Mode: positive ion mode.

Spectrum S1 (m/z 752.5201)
{"peaks": {"752.5183": [999, "C40H76NNaO8P+ (precursor)"], "569.4540": 275, "693.4462": [234, "C37H67NaO8P+ loss of C3H9N"], "146.9818": [180, "C2H5NaO4P+"], "184.0734": 91, "547.4718": [86, "C35H63O4+"], "86.0964": [59, "C5H12N+"], "570.4567": 12}}
Assignment: Ion formula probably C40H76NNaO8P+. Likely class: Glycerophospholipids. RT 6.7 min. CE 21.

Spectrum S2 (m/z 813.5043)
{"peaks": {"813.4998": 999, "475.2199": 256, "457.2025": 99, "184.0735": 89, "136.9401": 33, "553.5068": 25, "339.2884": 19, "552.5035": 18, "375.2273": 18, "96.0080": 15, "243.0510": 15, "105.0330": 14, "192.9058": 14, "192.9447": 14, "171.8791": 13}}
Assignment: Unassigned. RT 6.5 min. CE 21.

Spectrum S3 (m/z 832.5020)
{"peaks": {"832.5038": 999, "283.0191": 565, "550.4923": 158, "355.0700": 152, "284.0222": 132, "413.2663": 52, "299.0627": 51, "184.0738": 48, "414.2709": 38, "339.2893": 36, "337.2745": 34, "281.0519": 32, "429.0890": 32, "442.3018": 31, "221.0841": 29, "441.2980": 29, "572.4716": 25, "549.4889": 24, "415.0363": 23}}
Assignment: Lipid PI 32:1 (C41H77O13P, [M+Na]+); chains and positions are not fixed. What was isolated is the M+1 isotope of that ion. RT 6.3 min. CE 21.

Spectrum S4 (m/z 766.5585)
{"peaks": {"313.2729": [999, "C19H37O3+"], "102.1278": 862, "339.2893": [614, "C21H39O3+"], "698.5300": 608, "184.0733": [367, "C5H15NO4P+"], "639.4567": 330, "546.1645": 181, "336.1147": 177, "537.5635": 168, "103.1310": 166, "217.1133": 161, "203.7945": 159, "718.9368": 158, "85.0909": 153, "136.8942": 149, "100.0376": 147, "475.2980": 144}}
Assignment: Ion formula probably C40H81NO10P+. RT 6.4 min. CE 21.

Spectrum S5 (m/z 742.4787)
{"peaks": {"742.4758": [999, "C38H74KNO8P+ (precursor)"], "184.0733": 702, "683.4043": [411, "C35H65KO8P+ loss of C3H9N"], "162.9556": [211, "C2H5KO4P+"], "683.4808": 173, "86.0965": [107, "C5H12N+"], "559.4884": 90, "521.4553": [30, "C33H61O4+"]}}
Assignment: Probably PC 30:1, C38H74NO8P, as [M+K]+. This ion alone may not settle the call. RT 6.6 min. CE 21.

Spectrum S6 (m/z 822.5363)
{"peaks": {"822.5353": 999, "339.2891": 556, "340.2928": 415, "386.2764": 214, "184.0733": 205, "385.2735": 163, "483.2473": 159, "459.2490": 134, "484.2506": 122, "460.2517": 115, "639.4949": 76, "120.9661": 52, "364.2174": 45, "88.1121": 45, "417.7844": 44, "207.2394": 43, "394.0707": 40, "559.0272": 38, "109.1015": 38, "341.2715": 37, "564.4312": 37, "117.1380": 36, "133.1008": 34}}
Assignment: Unassigned. RT 6.3 min. CE 21.

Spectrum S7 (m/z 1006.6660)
{"peaks": {"1006.6675": [999, "C52H96NO17+ (precursor)"], "264.2686": [449, "C18H34N+"], "520.5079": 168, "502.4975": [83, "C34H64NO+"], "504.5141": [44, "C34H66NO+"], "282.2792": [39, "C18H36NO+"], "252.2688": [32, "C17H34N+"], "844.6166": [30, "C46H86NO12+ loss of C6H10O5"], "490.4977": [26, "C33H64NO+"], "682.5612": [24, "C40H76NO7+"]}}
Assignment: Tentatively iGb3Cer d18:1/16:0, CCCCCCCCCCCCCC=CC(O)C(COC1OC(CO)C(OC2OC(CO)C(O)C(OC3OC(CO)C(O)C(O)C3O)C2O)C(O)C1O)NC(=O)CCCCCCCCCCCCCCC or a related isomer (C52H97NO18, [M+H-H2O]+). Likely class: Sphingolipids. RT 6.4 min. CE 21.
Structure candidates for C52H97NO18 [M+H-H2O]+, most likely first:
- CCCCCCCCCCCCCC=CC(O)C(COC1OC(CO)C(OC2OC(CO)C(OC3OC(CO)C(O)C(O)C3O)C(O)C2O)C(O)C1O)NC(=O)CCCCCCCCCCCCCCC: 24%
- iGb3Cer d18:1/16:0, CCCCCCCCCCCCCC=CC(O)C(COC1OC(CO)C(OC2OC(CO)C(O)C(OC3OC(CO)C(O)C(O)C3O)C2O)C(O)C1O)NC(=O)CCCCCCCCCCCCCCC: 6%
- CCCCCCCCCCCCCC=CC(O)C(COC1OC(COC2OC(COC3OC(CO)C(O)C(O)C3O)C(O)C(O)C2O)C(O)C(O)C1O)NC(=O)CCCCCCCCCCCCCCC: 4%
- none of these: 66%

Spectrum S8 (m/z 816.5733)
{"peaks": {"184.0732": [999, "C5H15NO4P+"], "339.2897": [481, "C21H39O3+"], "363.2905": 414, "355.0712": 223, "703.6340": 150, "316.8306": 148, "176.8099": 140, "433.2341": [136, "C21H38O7P+"], "438.7454": 131, "150.1588": 131, "524.7840": 128, "174.9025": 126, "411.3178": 119}}
Assignment: Lipid PS 38:2 (C44H82NO10P, [M+H]+); chains and positions are not fixed. A better scan would help confirm this. RT 6.3 min. CE 21.

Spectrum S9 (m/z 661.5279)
{"peaks": {"184.0733": [999, "C5H15NO4P+"], "661.5269": [639, "C36H74N2O6P+ (precursor)"]}}
Assignment: C36H74N2O6P+; most likely C36H73N2O6P as [M+H]+. No structure assigned. Likely class: Sphingolipids. RT 6.2 min. CE 21.

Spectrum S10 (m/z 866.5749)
{"peaks": {"589.5186": [999, "C38H69O4+"], "184.0736": [461, "C5H15NO4P+"], "848.6324": 352, "115.0033": [254, "C4H3O4+"], "207.9995": [242, "C5H7NO6P+"]}}
Assignment: Ion formula probably C44H85NO13P+. RT 6.5 min. CE 21.

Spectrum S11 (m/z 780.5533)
{"peaks": {"184.0731": [999, "C5H15NO4P+"], "780.5529": [748, "C44H79NO8P+ (precursor)"]}}
Assignment: Probably PC 36:5, C44H78NO8P, as [M+H]+. RT 6.8 min. CE 21.

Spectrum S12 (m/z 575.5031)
{"peaks": {"575.5029": [999, "C37H67O4+ (precursor)"], "95.0855": [45, "C7H11+"], "81.0698": [42, "C6H9+"], "83.0854": [34, "C6H11+"], "237.2213": [30, "C16H29O+"], "97.1011": [29, "C7H13+"], "121.1010": [28, "C9H13+"], "69.0699": [28, "C5H9+"], "135.1168": [26, "C10H15+"], "67.0542": [24, "C5H7+"], "109.1009": [22, "C8H13+"], "265.2523": [20, "C18H33O+"], "123.1168": [17, "C9H15+"], "111.1167": [17, "C8H15+"], "137.1323": [11, "C10H17+"], "149.1324": [10, "C11H17+"], "219.2106": [9, "C16H27+"], "93.0698": [9, "C7H9+"], "247.2418": [9, "C18H31+"], "88.1122": 8, "163.1479": [7, "C12H19+"], "107.0856": [6, "C8H11+"]}}
Assignment: C37H67O4+; most likely C37H68O5 as [M+H-H2O]+. No structure assigned. RT 6.3 min. CE 21.

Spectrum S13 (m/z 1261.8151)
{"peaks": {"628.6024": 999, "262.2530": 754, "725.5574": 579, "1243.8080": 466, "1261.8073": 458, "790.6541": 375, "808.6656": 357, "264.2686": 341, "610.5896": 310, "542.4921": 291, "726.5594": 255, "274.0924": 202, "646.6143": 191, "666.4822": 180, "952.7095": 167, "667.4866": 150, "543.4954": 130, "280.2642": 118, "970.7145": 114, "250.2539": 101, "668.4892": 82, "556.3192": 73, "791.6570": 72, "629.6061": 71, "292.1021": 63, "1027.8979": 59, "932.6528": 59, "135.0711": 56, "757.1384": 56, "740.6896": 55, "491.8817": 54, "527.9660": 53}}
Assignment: The ion is C65H117N2O21+. RT 6.8 min. CE 21.

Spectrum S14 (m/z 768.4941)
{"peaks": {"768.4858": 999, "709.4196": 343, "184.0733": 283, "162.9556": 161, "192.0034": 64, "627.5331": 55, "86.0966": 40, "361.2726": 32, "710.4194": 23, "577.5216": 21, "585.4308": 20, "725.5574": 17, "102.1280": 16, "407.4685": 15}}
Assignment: Mass differences fit C3H9N to 709.4196. RT 6.8 min. CE 21.

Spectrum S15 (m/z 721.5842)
{"peaks": {"184.0732": [999, "C5H15NO4P+"], "721.5814": [542, "C39H82N2O7P+ (precursor)"], "369.3514": [60, "C27H45+"], "185.0770": 55}}
Assignment: C39H82N2O7P+; most likely C39H81N2O7P as [M+H]+. No structure assigned. RT 6.7 min. CE 21.

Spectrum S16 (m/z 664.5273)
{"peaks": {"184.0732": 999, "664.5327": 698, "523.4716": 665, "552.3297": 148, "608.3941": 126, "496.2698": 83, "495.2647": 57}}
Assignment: Candidate ion formulas, none certain: C36H75NO7P+ (score 0.61, explains 48%). Top candidate: [M+H]+ of C36H74NO7P. Under C36H75NO7P+: main product ions: 523.4716 C33H63O4+, 184.0732 C5H15NO4P+. The spectrum may be mixed. RT 6.9 min. CE 21.

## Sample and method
Organism or sample type: Homo sapiens; human cytomegalovirus
Instrument: Thermo Orbitrap Exploris 240
Strain: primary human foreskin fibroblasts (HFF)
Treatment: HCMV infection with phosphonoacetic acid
Method: positive mode, reversed phase C18
Dose: 100 ug/mL
Time: 72 hours post infection
Material: cultured primary fibroblast cells
Dataset: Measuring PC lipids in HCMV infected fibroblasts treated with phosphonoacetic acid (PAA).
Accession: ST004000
